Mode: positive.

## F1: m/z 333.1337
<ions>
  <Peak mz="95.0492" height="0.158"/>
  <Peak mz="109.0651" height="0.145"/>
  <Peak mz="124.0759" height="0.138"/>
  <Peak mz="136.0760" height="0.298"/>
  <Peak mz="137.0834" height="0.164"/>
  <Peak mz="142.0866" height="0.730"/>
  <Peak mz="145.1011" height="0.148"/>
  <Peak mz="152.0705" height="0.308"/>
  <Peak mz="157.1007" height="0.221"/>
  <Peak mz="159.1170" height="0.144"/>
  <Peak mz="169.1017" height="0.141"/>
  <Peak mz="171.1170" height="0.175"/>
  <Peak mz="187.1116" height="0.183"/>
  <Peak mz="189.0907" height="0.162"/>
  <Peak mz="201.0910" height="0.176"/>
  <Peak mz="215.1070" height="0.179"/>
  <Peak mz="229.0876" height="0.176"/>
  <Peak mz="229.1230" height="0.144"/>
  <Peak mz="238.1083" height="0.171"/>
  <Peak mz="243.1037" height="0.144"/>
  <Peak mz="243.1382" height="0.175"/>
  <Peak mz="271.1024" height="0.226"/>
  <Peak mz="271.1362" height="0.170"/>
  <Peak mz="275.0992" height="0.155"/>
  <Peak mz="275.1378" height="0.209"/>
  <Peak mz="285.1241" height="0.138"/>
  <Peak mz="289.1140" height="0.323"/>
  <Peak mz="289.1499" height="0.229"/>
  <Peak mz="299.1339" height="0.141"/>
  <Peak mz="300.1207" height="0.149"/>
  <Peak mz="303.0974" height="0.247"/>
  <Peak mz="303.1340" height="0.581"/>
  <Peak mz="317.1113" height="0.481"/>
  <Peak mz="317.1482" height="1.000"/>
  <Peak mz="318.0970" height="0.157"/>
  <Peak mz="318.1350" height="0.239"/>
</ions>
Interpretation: Best ion formula, uncertain: C18H21O6+. The call may need more than this one scan. Much of the strong signal is not assigned to this ion. Elutes at 221 s.

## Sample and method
Source given for the study: environmental samples
MS platform: Q Exactive
Preparation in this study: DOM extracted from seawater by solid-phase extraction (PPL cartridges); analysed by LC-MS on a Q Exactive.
Setting: coral reef
Material: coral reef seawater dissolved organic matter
Method: Q Exactive LC-MS
Extract: solid-phase extraction (PPL)
Title: DOM - Curacao Coral Reef
